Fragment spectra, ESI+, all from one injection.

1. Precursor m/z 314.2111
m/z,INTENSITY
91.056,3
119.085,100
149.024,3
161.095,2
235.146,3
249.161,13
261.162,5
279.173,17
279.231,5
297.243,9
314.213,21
Likely formula C20H24O2 ([M+NH4]+, ion C20H28NO2+). Retention time: 1.3 min.
Peak assignments: 119.085 = C9H11+ | 261.162 = C20H21+ loss of 2 H2O + NH3 | 279.173 = C20H23O+ loss of H2O + NH3 | 314.213 = precursor

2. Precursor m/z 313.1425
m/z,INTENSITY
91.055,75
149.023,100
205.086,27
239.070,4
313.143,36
Likely Benzyl butyl phthalate, CCCCOC(=O)c1ccccc1C(=O)OCc1ccccc1 or a close isomer (C19H20O4, [M+H]+). Likely class: Benzene and substituted derivatives. Retention time: 1.1 min.
Peak assignments: 91.055 = C7H7+ | 149.023 = C8H5O3+ | 205.086 = C12H13O3+ | 239.070 = C15H11O3+ loss of C4H10O | 313.143 = precursor
Ranked candidates for C19H20O4 [M+H]+: 0.72 Benzyl butyl phthalate, CCCCOC(=O)c1ccccc1C(=O)OCc1ccccc1 | 0.28 none of these

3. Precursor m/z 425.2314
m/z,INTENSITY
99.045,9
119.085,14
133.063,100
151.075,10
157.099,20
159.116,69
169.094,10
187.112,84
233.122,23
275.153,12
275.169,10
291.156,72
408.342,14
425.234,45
By mass alone: 119.085 C9H11+. Retention time: 1.2 min.

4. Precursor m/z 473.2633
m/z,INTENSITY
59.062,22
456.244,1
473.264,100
Ion formula C22H43NaO7P+; adduct and structure open. Another ion of the same compound would help confirm this. Retention time: 1.2 min.

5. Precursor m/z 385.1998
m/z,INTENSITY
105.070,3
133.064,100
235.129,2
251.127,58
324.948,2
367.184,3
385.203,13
Likely formula C23H28O5 ([M+H]+, ion C23H29O5+). Retention time: 0.9 min.
Peak assignments: 133.064 = C9H9O+ | 251.127 = C14H19O4+ | 385.203 = precursor

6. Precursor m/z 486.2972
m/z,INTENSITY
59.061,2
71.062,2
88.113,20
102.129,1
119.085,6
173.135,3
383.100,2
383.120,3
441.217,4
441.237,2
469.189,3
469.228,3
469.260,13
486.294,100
Losses from the precursor: C2H7N to 441.237. By mass alone: 119.085 C9H11+, 102.129 C6H16N+, 88.113 C5H14N+. Tentative formulas, best first: C25H45NO6P+ (score 0.16, explains 49%). Retention time: 1.0 min.

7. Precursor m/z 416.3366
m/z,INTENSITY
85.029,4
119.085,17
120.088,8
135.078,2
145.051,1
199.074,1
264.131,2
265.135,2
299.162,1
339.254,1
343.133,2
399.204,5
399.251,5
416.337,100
Ion formula C23H46NO5+; adduct and structure open. Retention time: 1.1 min.

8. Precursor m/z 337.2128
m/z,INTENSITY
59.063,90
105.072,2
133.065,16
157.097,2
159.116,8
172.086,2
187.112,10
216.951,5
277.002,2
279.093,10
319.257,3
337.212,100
Best ion formula, uncertain: C18H34KO3+. Another ion of the same compound would help confirm this. Retention time: 1.2 min.

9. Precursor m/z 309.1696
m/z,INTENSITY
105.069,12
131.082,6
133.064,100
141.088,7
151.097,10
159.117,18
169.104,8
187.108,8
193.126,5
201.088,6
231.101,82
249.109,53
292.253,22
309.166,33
Best ion formula, uncertain: C17H25O5+. A better scan would help confirm this. Retention time: 1.3 min.
Peak assignments: 105.069 = C8H9+ | 133.064 = C9H9O+ | 159.117 = C12H15+ | 231.101 = C14H15O3+ loss of C3H10O2 | 309.166 = precursor

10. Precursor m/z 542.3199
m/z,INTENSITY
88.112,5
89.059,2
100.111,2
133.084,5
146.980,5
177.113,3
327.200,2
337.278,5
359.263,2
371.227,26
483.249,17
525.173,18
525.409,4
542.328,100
By mass alone: 89.059 C4H9O2+, 88.112 C5H14N+. Retention time: 1.2 min.

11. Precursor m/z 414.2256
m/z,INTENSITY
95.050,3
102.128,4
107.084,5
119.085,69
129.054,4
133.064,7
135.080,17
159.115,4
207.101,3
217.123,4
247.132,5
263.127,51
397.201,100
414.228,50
Likely formula C24H28O5 ([M+NH4]+, ion C24H32NO5+). Retention time: 1.0 min.
Peak assignments: 107.084 = C8H11+ | 119.085 = C9H11+ | 133.064 = C9H9O+ | 135.080 = C9H11O+ | 217.123 = C14H17O2+ | 247.132 = C15H19O3+ | 263.127 = C15H19O4+ | 397.201 = C24H29O5+ loss of NH3 | 414.228 = precursor

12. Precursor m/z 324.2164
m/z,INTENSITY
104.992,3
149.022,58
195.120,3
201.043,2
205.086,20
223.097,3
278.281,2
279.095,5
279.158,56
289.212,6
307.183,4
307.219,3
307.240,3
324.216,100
Best ion formula, uncertain: C18H30NO4+. A better scan would help confirm this. Retention time: 1.2 min.
Peak assignments: 149.022 = C8H5O3+ | 223.097 = C12H15O4+ | 279.158 = C16H23O4+ loss of C2H7N | 324.216 = precursor

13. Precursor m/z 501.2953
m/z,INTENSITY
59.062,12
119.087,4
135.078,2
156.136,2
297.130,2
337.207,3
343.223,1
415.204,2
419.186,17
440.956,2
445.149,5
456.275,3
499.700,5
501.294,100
Losses from the precursor: CH3NO to 456.275. Retention time: 1.1 min.

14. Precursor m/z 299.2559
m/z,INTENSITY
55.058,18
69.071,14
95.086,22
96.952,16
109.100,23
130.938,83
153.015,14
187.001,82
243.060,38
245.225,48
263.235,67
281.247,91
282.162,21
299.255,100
Best ion formula, uncertain: C18H35O3+. A better scan would help confirm this. Retention time: 1.2 min.

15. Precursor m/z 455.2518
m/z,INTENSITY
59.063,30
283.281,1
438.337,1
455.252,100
Best ion formula, uncertain: C26H35N2O5+. Another ion of the same compound would help confirm this. Retention time: 0.9 min.

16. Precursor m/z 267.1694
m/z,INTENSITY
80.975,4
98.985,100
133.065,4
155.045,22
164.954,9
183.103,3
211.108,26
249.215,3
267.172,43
[M+H]+ of C12H27O4P, probably Tributyl phosphate, CCCCOP(=O)(OCCCC)OCCCC. Retention time: 1.2 min.
Peak assignments: 98.985 = H4O4P+ | 155.045 = C4H12O4P+ | 211.108 = C8H20O4P+ loss of C4H8 | 267.172 = precursor
Ranked candidates for C12H27O4P [M+H]+: 0.77 Tributyl phosphate, CCCCOP(=O)(OCCCC)OCCCC | 0.06 Triisobutyl phosphate, CC(C)COP(=O)(OCC(C)C)OCC(C)C | 0.17 none of these

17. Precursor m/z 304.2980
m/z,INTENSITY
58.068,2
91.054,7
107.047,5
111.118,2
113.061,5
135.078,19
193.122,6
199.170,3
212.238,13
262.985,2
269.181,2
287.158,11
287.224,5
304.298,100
Best ion formula, uncertain: C21H38N+. A better scan would help confirm this. Retention time: 1.2 min.

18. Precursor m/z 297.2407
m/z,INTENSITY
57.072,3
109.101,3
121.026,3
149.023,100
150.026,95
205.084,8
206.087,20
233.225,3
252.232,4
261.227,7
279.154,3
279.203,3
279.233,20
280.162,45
Best ion formula, uncertain: C18H33O3+. This spectrum alone may not be enough to confirm it. Retention time: 1.2 min.

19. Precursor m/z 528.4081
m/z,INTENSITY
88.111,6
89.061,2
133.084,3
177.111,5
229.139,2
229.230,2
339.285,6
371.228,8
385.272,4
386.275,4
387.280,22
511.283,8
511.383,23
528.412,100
Best ion formula, uncertain: C26H58NO9+. A better scan would help confirm this. Retention time: 1.2 min.

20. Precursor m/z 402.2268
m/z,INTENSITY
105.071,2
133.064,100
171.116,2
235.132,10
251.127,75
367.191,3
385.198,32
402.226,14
Best ion formula, uncertain: C23H32NO5+. Retention time: 1.0 min.
Peak assignments: 133.064 = C9H9O+ | 235.132 = C14H19O3+ | 251.127 = C14H19O4+ | 385.198 = C23H29O5+ loss of NH3 | 402.226 = precursor

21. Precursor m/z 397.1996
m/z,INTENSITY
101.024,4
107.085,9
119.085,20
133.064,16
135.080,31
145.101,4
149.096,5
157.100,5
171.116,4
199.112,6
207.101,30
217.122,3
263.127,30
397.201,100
Best ion formula, uncertain: C24H29O5+. Retention time: 1.2 min.
Peak assignments: 101.024 = C4H5O3+ | 107.085 = C8H11+ | 119.085 = C9H11+ | 133.064 = C9H9O+ | 135.080 = C9H11O+ | 145.101 = C11H13+ | 149.096 = C10H13O+ | 157.100 = C12H13+ | 171.116 = C13H15+ | 199.112 = C14H15O+ | 207.101 = C12H15O3+ | 217.122 = C14H17O2+ | 263.127 = C15H19O4+ | 397.201 = precursor
Ranked candidates for C24H30O6 [M+H-H2O]+: 0.10 Dimethyldibenzylidene sorbitol, Cc1ccc(C2OC3COC(c4ccc(C)c(C)c4)OC3C(C(O)CO)O2)cc1C | 0.03 Cc1cc(C)cc(C2OC3COC(c4cc(C)cc(C)c4)OC3C(C(O)CO)O2)c1 | 0.87 none of these

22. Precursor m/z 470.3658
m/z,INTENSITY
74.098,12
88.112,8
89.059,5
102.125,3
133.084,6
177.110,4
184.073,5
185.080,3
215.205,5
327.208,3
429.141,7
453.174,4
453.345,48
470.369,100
Best ion formula, uncertain: C23H52NO8+. Retention time: 1.0 min.

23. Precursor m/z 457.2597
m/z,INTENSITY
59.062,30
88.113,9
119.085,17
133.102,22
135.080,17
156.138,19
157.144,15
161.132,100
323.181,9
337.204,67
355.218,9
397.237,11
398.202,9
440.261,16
Best ion formula, uncertain: C27H37O6+. Another ion of the same compound would help confirm this. Retention time: 1.1 min.

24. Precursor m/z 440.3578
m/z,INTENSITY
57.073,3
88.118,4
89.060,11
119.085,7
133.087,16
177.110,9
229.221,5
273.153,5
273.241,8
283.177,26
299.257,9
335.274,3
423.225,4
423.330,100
Losses from the precursor: NH3 to 423.330. By mass alone: 119.085 C9H11+, 89.060 C4H9O2+. Retention time: 1.2 min.

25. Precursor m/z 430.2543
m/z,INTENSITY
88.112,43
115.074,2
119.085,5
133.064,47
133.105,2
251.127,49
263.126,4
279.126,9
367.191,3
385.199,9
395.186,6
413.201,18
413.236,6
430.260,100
By mass alone: 119.085 C9H11+, 88.112 C5H14N+. Retention time: 1.0 min.

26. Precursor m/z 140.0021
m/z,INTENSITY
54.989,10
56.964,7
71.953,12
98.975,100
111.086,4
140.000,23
Likely inorganic or metal-containing ion. Retention time: 1.3 min.

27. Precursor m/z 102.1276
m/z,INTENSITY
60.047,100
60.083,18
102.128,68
Best ion formula, uncertain: C6H16N+. Retention time: 1.1 min.

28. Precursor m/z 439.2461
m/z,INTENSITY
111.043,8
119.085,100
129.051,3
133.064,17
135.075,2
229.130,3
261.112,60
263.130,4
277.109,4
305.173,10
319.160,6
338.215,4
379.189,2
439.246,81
Best ion formula, uncertain: C27H35O5+. Retention time: 1.0 min.
Peak assignments: 119.085 = C9H11+ | 133.064 = C9H9O+ | 261.112 = C15H17O4+ | 305.173 = C18H25O4+ | 439.246 = precursor

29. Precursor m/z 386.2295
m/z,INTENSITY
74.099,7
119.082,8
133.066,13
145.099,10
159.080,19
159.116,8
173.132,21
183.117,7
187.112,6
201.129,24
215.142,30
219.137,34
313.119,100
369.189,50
By mass alone: 173.132 C13H17+, 159.116 C12H15+. Retention time: 1.1 min.

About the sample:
Species: Mus musculus
Treatment: high-fat diet plus streptozotocin
Material: sciatic nerve
Time: 24 weeks of age
Strain: C57BL/6
Dataset: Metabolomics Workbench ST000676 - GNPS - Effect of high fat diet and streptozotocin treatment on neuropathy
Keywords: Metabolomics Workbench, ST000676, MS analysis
